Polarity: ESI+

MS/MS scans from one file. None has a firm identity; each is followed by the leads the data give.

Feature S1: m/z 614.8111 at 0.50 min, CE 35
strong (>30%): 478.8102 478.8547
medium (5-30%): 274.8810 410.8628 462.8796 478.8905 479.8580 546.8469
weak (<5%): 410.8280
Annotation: Likely inorganic or metal-containing ion.

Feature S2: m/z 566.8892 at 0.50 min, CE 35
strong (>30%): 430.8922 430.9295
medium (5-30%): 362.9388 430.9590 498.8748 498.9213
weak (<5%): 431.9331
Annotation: Likely inorganic or metal-containing ion.

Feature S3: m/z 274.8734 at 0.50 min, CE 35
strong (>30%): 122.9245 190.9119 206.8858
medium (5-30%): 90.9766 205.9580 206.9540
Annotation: Likely inorganic or metal-containing ion.

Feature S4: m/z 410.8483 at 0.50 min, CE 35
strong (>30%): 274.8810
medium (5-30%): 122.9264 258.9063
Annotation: Likely inorganic or metal-containing ion.

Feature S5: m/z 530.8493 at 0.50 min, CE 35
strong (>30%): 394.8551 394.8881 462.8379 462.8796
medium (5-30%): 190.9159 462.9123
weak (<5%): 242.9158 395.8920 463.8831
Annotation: Likely inorganic or metal-containing ion.

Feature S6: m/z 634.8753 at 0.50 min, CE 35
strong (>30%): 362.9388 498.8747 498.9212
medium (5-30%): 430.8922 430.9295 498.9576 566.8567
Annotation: Likely inorganic or metal-containing ion.

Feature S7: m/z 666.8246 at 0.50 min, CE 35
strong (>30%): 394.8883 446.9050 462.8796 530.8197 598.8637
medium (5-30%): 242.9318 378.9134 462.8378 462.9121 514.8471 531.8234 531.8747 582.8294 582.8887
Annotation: Likely inorganic or metal-containing ion.

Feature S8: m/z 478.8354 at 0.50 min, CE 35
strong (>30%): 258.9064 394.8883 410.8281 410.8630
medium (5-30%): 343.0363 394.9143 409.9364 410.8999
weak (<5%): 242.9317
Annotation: Likely inorganic or metal-containing ion.

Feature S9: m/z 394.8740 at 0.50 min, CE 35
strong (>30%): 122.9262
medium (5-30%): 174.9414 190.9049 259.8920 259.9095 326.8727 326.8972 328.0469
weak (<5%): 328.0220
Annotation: Likely inorganic or metal-containing ion.

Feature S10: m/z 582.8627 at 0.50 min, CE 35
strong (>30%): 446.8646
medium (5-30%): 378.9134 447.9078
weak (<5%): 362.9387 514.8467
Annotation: Likely inorganic or metal-containing ion.

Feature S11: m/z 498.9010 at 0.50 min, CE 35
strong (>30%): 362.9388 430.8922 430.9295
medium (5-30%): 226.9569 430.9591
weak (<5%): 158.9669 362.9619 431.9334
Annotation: Likely inorganic or metal-containing ion.

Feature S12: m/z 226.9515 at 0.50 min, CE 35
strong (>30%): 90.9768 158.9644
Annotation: Likely inorganic or metal-containing ion.

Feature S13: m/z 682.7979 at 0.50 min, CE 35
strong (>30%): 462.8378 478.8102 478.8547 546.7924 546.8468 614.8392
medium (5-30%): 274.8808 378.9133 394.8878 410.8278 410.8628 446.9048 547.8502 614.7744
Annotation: Likely inorganic or metal-containing ion.

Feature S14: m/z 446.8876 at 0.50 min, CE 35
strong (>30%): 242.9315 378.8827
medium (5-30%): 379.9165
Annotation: Likely inorganic or metal-containing ion.

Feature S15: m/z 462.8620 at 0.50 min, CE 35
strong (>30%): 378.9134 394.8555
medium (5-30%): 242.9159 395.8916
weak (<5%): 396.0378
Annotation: Likely inorganic or metal-containing ion.

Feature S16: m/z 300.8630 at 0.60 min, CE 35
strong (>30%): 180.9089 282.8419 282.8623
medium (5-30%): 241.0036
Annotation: Likely inorganic or metal-containing ion.

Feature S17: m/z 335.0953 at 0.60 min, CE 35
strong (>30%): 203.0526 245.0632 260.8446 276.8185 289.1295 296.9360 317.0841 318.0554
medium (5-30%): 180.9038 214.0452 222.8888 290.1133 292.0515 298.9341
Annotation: Tentative composition C11H20NaO10+. Much of the strong signal is not assigned to this ion.

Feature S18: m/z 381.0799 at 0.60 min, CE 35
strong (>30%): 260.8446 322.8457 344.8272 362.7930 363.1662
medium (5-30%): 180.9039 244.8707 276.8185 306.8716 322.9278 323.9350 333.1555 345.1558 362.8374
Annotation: Likely inorganic or metal-containing ion.

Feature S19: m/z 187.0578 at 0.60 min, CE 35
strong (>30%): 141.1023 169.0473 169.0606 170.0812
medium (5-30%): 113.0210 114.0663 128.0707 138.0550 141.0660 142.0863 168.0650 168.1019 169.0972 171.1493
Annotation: Tentative composition C6H12NaO5+. The call may need more than this one scan. Much of the strong signal is not assigned to this ion.

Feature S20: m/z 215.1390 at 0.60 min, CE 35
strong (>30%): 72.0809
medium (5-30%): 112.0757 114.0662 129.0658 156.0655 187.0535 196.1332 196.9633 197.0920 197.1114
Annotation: Ion C10H19N2O3+, likely [M+H]+ of C10H18N2O3; structure open.
Fragment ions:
  156.0655 C7H10NO3+
  129.0658 C5H9N2O2+
  112.0757 C6H10NO+
  72.0809 C4H10N+

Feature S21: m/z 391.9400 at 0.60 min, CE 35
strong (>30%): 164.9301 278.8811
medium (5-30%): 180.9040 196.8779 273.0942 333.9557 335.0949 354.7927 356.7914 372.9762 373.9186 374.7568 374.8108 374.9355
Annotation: Likely inorganic or metal-containing ion.

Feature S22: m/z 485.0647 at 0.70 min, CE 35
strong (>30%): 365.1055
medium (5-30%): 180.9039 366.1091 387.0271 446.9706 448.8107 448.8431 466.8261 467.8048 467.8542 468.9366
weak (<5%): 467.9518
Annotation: Likely inorganic or metal-containing ion.

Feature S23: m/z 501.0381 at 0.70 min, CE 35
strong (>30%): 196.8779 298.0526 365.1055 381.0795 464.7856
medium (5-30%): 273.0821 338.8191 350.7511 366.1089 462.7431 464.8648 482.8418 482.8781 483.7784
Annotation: Likely inorganic or metal-containing ion.

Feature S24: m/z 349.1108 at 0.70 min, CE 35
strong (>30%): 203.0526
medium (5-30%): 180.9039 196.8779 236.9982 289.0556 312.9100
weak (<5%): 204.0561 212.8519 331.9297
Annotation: Tentative composition C12H22NaO10+.
Fragment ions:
  289.0556 C9H14NaO9+
  203.0526 C6H12NaO6+
Structure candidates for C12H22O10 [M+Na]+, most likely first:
  Neohesperidose, CC1OC(OC2C(O)OC(CO)C(O)C2O)C(O)C(O)C1O: 0.23
  other: 0.77

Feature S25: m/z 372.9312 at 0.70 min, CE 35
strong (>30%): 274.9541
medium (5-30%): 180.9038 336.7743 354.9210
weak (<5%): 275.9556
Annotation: Likely inorganic or metal-containing ion.

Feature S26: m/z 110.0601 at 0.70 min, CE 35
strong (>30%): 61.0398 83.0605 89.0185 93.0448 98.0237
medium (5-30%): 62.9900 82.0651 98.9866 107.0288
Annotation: Tentative composition C6H8NO+. Much of the strong signal is not assigned to this ion.

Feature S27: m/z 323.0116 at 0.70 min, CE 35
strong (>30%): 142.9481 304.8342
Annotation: Likely inorganic or metal-containing ion.

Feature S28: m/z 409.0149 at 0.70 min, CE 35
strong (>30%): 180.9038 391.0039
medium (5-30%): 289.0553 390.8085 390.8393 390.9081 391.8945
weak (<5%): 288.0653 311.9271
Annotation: Likely inorganic or metal-containing ion.

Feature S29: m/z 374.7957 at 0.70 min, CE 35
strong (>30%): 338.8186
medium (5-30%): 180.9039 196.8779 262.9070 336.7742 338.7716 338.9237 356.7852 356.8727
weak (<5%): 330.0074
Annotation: Likely inorganic or metal-containing ion.
